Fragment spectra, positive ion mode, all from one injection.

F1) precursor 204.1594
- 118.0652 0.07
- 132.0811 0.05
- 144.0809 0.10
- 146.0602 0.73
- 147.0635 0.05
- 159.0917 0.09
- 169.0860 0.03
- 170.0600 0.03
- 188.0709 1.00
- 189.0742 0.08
Ion formula C10H22NO3+; adduct and structure open. A better scan would help confirm this. Some main peaks are unassigned, so the spectrum may be mixed. RT = 67 s

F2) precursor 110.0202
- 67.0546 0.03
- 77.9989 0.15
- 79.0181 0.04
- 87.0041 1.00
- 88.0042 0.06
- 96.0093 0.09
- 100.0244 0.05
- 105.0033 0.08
Probably not a sample metabolite as such: magnesium adduct ion, MgC2H4N3O+. A better scan would help confirm this. (p = 0.89). RT = 71 s

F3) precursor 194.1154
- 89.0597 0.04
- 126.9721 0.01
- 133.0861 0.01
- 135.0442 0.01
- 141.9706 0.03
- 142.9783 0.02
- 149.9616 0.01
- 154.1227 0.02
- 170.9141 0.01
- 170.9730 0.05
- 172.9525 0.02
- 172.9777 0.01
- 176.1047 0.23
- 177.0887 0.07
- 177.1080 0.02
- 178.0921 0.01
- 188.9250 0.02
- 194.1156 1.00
Ion formula probably C9H17NNaO2+. A better scan would help confirm this. (p = 0.87). RT = 64 s.
Chance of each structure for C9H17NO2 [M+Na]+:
  0.40 gabapentin, NCC1(CC(=O)O)CCCCC1
  0.60 none of these
Assigned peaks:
  194.1156: precursor
  177.0887: C9H14NaO2+
  176.1047: C9H15NNaO+
  154.1227: C9H16NO+

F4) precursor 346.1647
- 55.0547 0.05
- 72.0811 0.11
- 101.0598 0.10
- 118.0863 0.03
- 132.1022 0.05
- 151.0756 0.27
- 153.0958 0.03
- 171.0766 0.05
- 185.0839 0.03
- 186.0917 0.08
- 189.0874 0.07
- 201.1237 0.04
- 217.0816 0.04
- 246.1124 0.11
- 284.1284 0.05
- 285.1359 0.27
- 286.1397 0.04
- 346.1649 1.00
Ion formula probably C19H24NO5+. (p = 0.61). RT = 58 s.
Assigned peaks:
  346.1649: precursor
  285.1359: C17H19NO3+•
  284.1284: C17H18NO3+
  246.1124: C14H16NO3+
  186.0917: C12H12NO+
  185.0839: C12H11NO+•
  151.0756: C9H11O2+
  132.1022: C6H14NO2+
  118.0863: C5H12NO2+
  101.0598: C5H9O2+
  72.0811: C4H10N+
  55.0547: C4H7+

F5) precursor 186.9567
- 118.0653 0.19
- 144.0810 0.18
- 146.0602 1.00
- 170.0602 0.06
Probably not a sample metabolite as such: iron adduct ion, FeC4H5NO4+. A better scan would help confirm this. (p = 0.95). RT = 61 s

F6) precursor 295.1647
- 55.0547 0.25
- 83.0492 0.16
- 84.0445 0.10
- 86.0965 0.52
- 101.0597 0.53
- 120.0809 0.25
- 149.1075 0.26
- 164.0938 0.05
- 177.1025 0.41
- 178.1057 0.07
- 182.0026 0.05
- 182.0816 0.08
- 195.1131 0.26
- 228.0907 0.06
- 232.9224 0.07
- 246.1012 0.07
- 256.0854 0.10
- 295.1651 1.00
[M+H]+ of C15H22N2O4; a weak lead is Ile-Tyr, CCC(C)C(N)C(=O)NC(Cc1ccc(O)cc1)C(=O)O or something close to it. Likely class: Carboxylic acids and derivatives. A better scan would help confirm this. (p = 0.65). RT = 63 s.
Chance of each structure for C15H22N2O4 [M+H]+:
  0.14 H-Leu-Tyr-OH, CC(C)CC(N)C(=O)NC(Cc1ccc(O)cc1)C(=O)O
  0.08 Ile-Tyr, CCC(C)C(N)C(=O)NC(Cc1ccc(O)cc1)C(=O)O
  0.78 none of these
Assigned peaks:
  295.1651: precursor
  195.1131: C10H15N2O2+
  182.0816: C9H12NO3+
  177.1025: C10H13N2O+
  164.0938: C9H12N2O+•
  149.1075: C9H13N2+
  120.0809: C8H10N+
  101.0597: C5H9O2+
  86.0965: C5H12N+
  84.0445: C4H6NO+
  83.0492: C5H7O+
  55.0547: C4H7+

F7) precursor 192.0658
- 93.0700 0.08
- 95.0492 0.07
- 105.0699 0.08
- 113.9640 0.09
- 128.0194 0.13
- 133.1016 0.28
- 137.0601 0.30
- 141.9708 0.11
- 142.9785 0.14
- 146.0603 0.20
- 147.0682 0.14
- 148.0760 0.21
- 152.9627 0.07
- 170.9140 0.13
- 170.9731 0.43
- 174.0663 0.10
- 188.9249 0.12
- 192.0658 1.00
C10H10NO3+; most likely C10H9NO3 as [M+H]+. No structure assigned. RT = 61 s

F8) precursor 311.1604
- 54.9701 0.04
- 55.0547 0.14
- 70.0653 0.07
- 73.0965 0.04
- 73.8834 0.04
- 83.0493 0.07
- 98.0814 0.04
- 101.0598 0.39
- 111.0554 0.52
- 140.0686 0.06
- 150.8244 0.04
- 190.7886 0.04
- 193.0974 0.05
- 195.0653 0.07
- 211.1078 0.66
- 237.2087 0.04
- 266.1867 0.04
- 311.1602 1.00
Ion formula probably C15H23N2O5+. A better scan would help confirm this. (p = 0.72). RT = 62 s.
Assigned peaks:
  311.1602: precursor
  211.1078: C10H15N2O3+
  195.0653: C10H11O4+
  193.0974: C10H13N2O2+
  111.0554: C5H7N2O+
  101.0598: C5H9O2+
  83.0493: C5H7O+
  70.0653: C4H8N+
  55.0547: C4H7+

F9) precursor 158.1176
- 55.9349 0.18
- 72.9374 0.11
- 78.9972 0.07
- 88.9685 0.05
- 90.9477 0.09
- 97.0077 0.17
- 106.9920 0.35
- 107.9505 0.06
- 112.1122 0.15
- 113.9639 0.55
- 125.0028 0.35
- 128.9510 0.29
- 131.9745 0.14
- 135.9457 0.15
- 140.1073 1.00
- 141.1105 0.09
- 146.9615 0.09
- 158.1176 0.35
Ion formula C8H16NO2+; adduct and structure open. Some main peaks are unassigned, so the spectrum may be mixed. RT = 61 s

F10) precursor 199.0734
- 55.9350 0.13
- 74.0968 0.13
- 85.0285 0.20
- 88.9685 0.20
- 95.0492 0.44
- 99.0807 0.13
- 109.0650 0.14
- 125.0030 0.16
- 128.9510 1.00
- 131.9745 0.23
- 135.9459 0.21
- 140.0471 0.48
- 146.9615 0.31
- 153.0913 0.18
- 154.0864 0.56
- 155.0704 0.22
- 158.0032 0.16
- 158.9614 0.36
Probably not a sample metabolite as such: calcium adduct ion, CaC5H16N2O2Na+. A better scan would help confirm this. (p = 0.72). RT = 59 s

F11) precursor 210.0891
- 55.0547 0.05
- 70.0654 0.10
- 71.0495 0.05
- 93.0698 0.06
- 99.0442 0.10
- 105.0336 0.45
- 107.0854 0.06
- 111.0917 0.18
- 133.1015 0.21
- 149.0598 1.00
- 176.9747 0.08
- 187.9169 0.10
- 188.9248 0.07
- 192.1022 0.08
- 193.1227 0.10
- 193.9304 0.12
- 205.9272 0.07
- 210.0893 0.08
Ion formula C9H17KNO2+; adduct and structure open. Another ion of the same compound would help confirm this. RT = 64 s

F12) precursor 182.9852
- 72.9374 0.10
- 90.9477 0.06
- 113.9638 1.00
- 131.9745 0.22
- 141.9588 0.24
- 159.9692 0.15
Likely inorganic or metal-containing ion. (p = 0.80). RT = 67 s

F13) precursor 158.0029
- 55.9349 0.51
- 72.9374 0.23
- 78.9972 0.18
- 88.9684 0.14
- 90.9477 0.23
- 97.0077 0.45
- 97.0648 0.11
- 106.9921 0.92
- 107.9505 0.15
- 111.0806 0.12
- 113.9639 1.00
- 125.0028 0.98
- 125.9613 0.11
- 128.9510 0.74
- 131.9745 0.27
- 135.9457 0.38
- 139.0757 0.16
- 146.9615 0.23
Probably not a sample metabolite as such: iron adduct ion, FeC5H10O2+. (p = 0.97). RT = 58 s

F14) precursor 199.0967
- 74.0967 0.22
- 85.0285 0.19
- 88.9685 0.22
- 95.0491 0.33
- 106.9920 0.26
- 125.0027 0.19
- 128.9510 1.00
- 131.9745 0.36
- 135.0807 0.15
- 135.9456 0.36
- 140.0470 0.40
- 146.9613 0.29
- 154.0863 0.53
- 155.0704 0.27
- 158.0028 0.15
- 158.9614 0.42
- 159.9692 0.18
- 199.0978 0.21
Precursor loses CH2O2 + H2O to 135.0807. Small ions: 155.0704 C8H11O3+, 154.0863 C8H12NO2+, 135.0807 C9H11O+, 95.0491 C6H7O+, 85.0285 C4H5O2+. No confident formula. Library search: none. RT = 63 s

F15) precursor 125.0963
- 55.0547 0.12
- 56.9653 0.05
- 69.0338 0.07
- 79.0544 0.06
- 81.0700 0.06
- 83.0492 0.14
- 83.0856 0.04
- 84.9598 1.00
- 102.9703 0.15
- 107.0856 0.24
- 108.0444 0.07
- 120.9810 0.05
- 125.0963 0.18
Ion formula probably C8H13O+. May be an in-source fragment. Some main peaks are unassigned, so the spectrum may be mixed. RT = 61 s
